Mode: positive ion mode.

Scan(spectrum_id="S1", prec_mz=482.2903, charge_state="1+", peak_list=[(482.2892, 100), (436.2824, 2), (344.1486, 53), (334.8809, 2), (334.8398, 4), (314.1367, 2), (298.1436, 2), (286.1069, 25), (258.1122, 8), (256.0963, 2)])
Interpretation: Tentative composition C29H40NO5+. Estimated probability 0.54. Eluted at 351 s.
Assigned peaks: 256.0963 = C15H14NO3+; 258.1122 = C15H16NO3+; 286.1069 = C16H16NO4+; 344.1486 = C19H22NO5+; 482.2892 = C29H40NO5+ (precursor)

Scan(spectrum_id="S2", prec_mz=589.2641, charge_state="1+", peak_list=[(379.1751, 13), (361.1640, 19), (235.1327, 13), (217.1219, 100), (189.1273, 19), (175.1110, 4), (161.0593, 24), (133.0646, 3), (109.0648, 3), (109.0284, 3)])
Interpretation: Tentative composition C31H41O11+. Estimated probability 0.76. Eluted at 346 s.
Assigned peaks: 161.0593 = C10H9O2+; 189.1273 = C13H17O+; 217.1219 = C14H17O2+; 235.1327 = C14H19O3+; 361.1640 = C20H25O6+; 379.1751 = C20H27O7+

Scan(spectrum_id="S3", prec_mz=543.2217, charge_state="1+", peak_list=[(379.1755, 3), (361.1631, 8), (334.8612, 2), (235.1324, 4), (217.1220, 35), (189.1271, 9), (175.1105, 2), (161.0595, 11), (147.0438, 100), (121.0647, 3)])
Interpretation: Tentative composition C29H35O10+. Estimated probability 0.58. Eluted at 373 s.
Possible structures for C29H34O10 [M+H]+ (probability): Cc1cc2c(c(C)c1CCO)C(=O)C(C)C2OC1OC(CO)C(OC(=O)C=Cc2ccc(O)cc2)C(O)C1O (18%); Cc1cc2c(c(C)c1CCO)C(=O)C(C)C2OC1OC(COC(=O)C=Cc2ccc(O)cc2)C(O)C(O)C1O (11%); not listed (71%)
Assigned peaks: 147.0438 = C9H7O2+; 161.0595 = C10H9O2+; 189.1271 = C13H17O+; 217.1220 = C14H17O2+; 235.1324 = C14H19O3+; 361.1631 = C20H25O6+

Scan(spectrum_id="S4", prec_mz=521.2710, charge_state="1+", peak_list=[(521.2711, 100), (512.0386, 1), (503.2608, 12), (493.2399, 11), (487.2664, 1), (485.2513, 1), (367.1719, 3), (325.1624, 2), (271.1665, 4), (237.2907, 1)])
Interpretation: Tentative composition C26H42NaO9+. Estimated probability 0.55. Eluted at 370 s.
Assigned peaks: 271.1665 = C16H24NaO2+; 325.1624 = C15H26NaO6+; 367.1719 = C17H28NaO7+; 493.2399 = C24H38NaO9+ (C2H4 lost); 503.2608 = C26H40NaO8+ (H2O lost); 521.2711 = C26H42NaO9+ (precursor)

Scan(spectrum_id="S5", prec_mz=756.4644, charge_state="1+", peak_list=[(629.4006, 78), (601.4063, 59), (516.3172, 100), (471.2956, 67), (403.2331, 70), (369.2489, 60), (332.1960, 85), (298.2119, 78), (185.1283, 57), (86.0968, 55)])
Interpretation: C39H62N7O8+; most likely C39H61N7O8 as [M+H]+. No structure assigned. Estimated probability 0.81. Eluted at 369 s.
Assigned peaks: 86.0968 = C5H12N+; 185.1283 = C9H17N2O2+; 298.2119 = C15H28N3O3+; 332.1960 = C18H26N3O3+; 516.3172 = C27H42N5O5+; 601.4063 = C32H53N6O5+; 629.4006 = C33H53N6O6+

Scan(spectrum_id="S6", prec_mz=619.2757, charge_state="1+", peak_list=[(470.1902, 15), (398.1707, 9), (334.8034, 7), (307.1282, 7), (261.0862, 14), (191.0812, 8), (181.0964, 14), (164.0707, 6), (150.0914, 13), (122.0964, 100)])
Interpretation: C33H39N4O8+; most likely C33H38N4O8 as [M+H]+. No structure assigned. Estimated probability 0.76. Eluted at 367 s.
Assigned peaks: 122.0964 = C8H12N+; 150.0914 = C9H12NO+; 164.0707 = C9H10NO2+; 181.0964 = C9H13N2O2+; 191.0812 = C10H11N2O2+; 261.0862 = C13H13N2O4+; 307.1282 = C15H19N2O5+; 398.1707 = C21H24N3O5+; 470.1902 = C24H28N3O7+

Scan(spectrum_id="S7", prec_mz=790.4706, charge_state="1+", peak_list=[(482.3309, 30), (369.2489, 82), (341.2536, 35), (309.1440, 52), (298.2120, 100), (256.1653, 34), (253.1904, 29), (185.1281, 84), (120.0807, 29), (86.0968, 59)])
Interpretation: Small ions: 120.0807 C8H10N+, 86.0968 C5H12N+. Often a marker: 120.0807 (phenylalanine immonium), 86.0968 (leucine or isoleucine immonium); isomers are possible. No confident formula. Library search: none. Eluted at 345 s.

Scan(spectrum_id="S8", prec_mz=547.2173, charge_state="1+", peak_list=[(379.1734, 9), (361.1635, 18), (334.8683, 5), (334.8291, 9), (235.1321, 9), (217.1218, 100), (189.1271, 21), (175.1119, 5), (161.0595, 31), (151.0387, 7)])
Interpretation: Tentative composition C28H35O11+. Estimated probability 0.74. Eluted at 346 s.
Assigned peaks: 151.0387 = C8H7O3+; 161.0595 = C10H9O2+; 175.1119 = C12H15O+; 189.1271 = C13H17O+; 217.1218 = C14H17O2+; 235.1321 = C14H19O3+; 361.1635 = C20H25O6+; 379.1734 = C20H27O7+

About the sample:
Species: Thuja occidentalis
Instrument: Orbitrap Fusion
Setting: botanical garden, adult live plants
Material: flower
Project: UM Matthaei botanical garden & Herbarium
